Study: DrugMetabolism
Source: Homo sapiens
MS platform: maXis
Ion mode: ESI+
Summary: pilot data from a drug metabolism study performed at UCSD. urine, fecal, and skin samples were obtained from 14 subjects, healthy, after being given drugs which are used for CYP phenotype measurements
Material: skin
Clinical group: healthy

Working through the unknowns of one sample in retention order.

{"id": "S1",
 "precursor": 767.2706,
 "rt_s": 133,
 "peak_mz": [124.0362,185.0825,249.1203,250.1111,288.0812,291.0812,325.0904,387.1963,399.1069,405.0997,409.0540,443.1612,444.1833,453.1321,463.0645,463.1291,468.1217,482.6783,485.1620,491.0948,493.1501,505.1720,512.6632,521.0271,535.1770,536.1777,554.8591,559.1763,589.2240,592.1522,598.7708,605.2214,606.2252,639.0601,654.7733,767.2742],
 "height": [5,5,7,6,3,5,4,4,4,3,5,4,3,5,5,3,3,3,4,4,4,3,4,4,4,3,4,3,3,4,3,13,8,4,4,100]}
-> Losses from the precursor: C6H10O5 to 605.2214, C12H20O10 to 443.1612. Formula: undetermined. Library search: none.

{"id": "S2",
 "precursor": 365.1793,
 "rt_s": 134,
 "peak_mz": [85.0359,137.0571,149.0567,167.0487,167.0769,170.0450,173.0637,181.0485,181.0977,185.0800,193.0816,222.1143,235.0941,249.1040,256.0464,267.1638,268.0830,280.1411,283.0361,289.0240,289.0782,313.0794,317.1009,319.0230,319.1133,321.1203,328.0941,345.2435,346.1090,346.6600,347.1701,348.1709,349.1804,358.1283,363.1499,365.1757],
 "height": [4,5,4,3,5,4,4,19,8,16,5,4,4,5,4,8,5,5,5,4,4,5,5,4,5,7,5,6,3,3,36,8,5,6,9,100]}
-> Losses from the precursor: H2O to 347.1701. Candidate ion formulas, none certain: C17H25N4O5+, score 0.11. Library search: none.

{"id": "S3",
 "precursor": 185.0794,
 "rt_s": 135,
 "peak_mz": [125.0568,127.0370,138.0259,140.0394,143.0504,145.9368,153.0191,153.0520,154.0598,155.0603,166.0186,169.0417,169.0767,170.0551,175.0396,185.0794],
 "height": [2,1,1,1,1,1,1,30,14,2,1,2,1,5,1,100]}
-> The ion is C9H13O4+.
